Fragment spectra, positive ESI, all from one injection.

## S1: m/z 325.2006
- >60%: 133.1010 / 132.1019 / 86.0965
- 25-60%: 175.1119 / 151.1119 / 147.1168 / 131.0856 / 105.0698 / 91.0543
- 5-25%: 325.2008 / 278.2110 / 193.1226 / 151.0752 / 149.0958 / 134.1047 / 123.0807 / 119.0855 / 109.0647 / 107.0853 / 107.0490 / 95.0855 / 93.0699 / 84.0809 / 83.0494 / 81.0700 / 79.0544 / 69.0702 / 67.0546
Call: By mass alone: 151.1119 C10H15O+, 147.1168 C11H15+, 133.1010 C10H13+, 131.0856 C10H11+, 123.0807 C8H11O+, 119.0855 C9H11+, 107.0853 C8H11+, 105.0698 C8H9+, 95.0855 C7H11+, 93.0699 C7H9+, 91.0543 C7H7+, 86.0965 C5H12N+, 84.0809 C5H10N+, 83.0494 C5H7O+, 81.0700 C6H9+, 79.0544 C6H7+, 69.0702 C5H9+, 67.0546 C5H7+. Possible markers: 91.0543 (benzyl or tropylium), 86.0965 (leucine or isoleucine immonium). Observed at 2.8 min.

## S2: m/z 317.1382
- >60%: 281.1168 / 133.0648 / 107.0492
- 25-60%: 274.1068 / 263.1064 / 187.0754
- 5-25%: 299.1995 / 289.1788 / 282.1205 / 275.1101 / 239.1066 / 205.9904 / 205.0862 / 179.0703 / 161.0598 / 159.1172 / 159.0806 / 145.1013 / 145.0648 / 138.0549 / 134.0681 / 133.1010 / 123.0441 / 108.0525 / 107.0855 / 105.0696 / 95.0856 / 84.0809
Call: Ion C18H21O5+, likely [M+H]+ of C18H20O5; structure open. Observed at 2.8 min.
Assigned peaks: 95.0856 C7H11+; 105.0696 C8H9+; 107.0492 C7H7O+; 107.0855 C8H11+; 123.0441 C7H7O2+; 133.0648 C9H9O+; 133.1010 C10H13+; 145.0648 C10H9O+; 145.1013 C11H13+; 159.0806 C11H11O+; 159.1172 C12H15+; 161.0598 C10H9O2+; 179.0703 C10H11O3+; 187.0754 C12H11O2+; 205.0862 C12H13O3+; 239.1066 C16H15O2+ loss of C2H6O3; 263.1064 C18H15O2+ loss of 3 H2O; 281.1168 C18H17O3+ loss of 2 H2O

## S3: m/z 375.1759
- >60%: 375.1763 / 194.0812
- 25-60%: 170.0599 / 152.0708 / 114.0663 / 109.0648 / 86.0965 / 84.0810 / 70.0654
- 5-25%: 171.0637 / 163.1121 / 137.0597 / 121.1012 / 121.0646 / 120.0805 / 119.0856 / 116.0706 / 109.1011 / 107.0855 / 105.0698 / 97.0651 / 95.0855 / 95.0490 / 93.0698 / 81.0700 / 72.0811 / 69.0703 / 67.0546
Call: Best ion formula, uncertain: C16H27N2O8+. This spectrum alone may not be enough to confirm it. Observed at 2.8 min.
Assigned peaks: 67.0546 C5H7+; 69.0703 C5H9+; 70.0654 C4H8N+; 72.0811 C4H10N+; 81.0700 C6H9+; 84.0810 C5H10N+; 86.0965 C5H12N+; 93.0698 C7H9+; 95.0490 C6H7O+; 95.0855 C7H11+; 97.0651 C6H9O+; 105.0698 C8H9+; 107.0855 C8H11+; 109.0648 C7H9O+; 109.1011 C8H13+; 119.0856 C9H11+; 120.0805 C8H10N+; 121.0646 C8H9O+; 137.0597 C8H9O2+; 152.0708 C8H10NO2+; 163.1121 C11H15O+; 170.0599 C11H8NO+; 194.0812 C10H12NO3+; 375.1763 C16H27N2O8+ (precursor)

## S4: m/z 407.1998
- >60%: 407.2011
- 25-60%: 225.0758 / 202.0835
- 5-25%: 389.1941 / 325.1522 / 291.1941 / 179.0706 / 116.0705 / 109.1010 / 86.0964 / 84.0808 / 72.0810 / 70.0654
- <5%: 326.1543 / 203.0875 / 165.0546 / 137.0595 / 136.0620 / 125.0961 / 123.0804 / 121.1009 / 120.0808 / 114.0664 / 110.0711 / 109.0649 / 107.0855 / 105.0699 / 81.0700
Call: By mass alone: 120.0808 C8H10N+, 116.0705 C5H10NO2+, 110.0711 C5H8N3+, 109.1010 C8H13+, 109.0649 C7H9O+, 107.0855 C8H11+, 105.0699 C8H9+, 86.0964 C5H12N+, 84.0808 C5H10N+, 81.0700 C6H9+, 72.0810 C4H10N+, 70.0654 C4H8N+. Possible markers: 86.0964 (leucine or isoleucine immonium), 84.0808 (lysine or pipecolate immonium), 70.0654 (proline immonium). Observed at 2.8 min.

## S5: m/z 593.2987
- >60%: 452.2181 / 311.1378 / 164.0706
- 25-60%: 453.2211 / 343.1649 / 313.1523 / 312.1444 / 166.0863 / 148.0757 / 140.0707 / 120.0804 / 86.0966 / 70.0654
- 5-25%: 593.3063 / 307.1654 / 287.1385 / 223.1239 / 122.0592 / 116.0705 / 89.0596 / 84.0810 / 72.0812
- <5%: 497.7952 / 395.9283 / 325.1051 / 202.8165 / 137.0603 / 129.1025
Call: Ion C32H41N4O7+, likely [M+H]+ of C32H40N4O7; structure open. Class: Tetrapyrroles and derivatives. Observed at 2.8 min.
Assigned peaks: 70.0654 C4H8N+; 72.0812 C4H10N+; 84.0810 C5H10N+; 86.0966 C5H12N+; 116.0705 C5H10NO2+; 120.0804 C8H10N+; 122.0592 C7H8NO+; 129.1025 C6H13N2O+; 137.0603 C8H9O2+; 140.0707 C7H10NO2+; 148.0757 C9H10NO+; 164.0706 C9H10NO2+; 166.0863 C9H12NO2+; 223.1239 C15H15N2+; 287.1385 C16H19N2O3+; 307.1654 C16H23N2O4+; 311.1378 C18H19N2O3+; 312.1444 C15H22NO6+; 343.1649 C19H23N2O4+; 452.2181 C25H30N3O5+

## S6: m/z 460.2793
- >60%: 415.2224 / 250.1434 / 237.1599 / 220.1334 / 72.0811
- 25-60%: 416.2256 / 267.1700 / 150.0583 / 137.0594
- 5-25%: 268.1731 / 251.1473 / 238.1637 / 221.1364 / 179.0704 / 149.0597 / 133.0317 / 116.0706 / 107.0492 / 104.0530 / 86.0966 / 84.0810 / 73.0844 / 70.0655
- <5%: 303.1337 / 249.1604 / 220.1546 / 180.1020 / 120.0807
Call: Precursor loses C2H7N to 415.2224. By mass alone: 116.0706 C5H10NO2+, 107.0492 C7H7O+, 86.0966 C5H12N+, 84.0810 C5H10N+, 72.0811 C4H10N+, 70.0655 C4H8N+. Observed at 2.8 min.

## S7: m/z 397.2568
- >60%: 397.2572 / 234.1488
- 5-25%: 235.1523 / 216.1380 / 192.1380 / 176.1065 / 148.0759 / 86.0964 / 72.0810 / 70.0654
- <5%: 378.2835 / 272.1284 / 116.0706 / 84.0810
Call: By mass alone: 86.0964 C5H12N+, 72.0810 C4H10N+, 70.0654 C4H8N+. Observed at 2.8 min.

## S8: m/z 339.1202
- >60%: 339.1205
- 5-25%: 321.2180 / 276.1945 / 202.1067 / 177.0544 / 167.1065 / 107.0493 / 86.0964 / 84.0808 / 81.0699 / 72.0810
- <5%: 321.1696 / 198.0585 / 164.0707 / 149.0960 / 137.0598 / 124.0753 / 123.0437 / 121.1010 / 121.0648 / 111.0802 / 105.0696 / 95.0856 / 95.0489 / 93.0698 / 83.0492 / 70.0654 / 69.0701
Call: By mass alone: 107.0493 C7H7O+, 105.0696 C8H9+, 95.0856 C7H11+, 93.0698 C7H9+, 86.0964 C5H12N+, 84.0808 C5H10N+, 83.0492 C5H7O+, 81.0699 C6H9+, 72.0810 C4H10N+, 70.0654 C4H8N+, 69.0701 C5H9+. Possible markers: 86.0964 (leucine or isoleucine immonium), 84.0808 (lysine or pipecolate immonium), 70.0654 (proline immonium). Observed at 2.8 min.

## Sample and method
Organism or sample type: Mus musculus
Acquired on: Q Exactive
Study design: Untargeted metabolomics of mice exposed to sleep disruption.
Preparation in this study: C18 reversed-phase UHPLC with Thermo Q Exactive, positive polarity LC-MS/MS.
Treatment: sleep disruption (group not specified)
Strain: C57BL/6N
Method: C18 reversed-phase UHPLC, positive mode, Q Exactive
Title: ONR MouseStudy
Tags: Sleep disruption
